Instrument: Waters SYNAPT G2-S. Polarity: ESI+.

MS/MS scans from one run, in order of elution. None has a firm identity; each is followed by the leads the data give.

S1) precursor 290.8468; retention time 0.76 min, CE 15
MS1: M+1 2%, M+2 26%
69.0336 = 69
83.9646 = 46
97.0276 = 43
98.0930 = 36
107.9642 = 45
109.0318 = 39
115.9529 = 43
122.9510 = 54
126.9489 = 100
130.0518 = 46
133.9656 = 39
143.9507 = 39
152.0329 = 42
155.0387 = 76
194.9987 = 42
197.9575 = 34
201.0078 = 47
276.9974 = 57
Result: No annotation.

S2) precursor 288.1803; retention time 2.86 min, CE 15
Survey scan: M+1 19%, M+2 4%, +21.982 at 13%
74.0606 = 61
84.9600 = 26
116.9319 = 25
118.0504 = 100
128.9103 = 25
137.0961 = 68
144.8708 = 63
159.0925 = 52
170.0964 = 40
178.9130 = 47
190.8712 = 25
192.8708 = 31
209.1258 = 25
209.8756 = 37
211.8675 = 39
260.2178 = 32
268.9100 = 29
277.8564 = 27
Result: Not annotated.

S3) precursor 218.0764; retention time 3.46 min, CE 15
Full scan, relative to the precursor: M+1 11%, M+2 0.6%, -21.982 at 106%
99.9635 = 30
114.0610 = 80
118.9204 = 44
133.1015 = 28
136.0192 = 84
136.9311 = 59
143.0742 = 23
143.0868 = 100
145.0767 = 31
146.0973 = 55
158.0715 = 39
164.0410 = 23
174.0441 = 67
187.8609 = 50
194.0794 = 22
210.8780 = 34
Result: No confident match or formula.
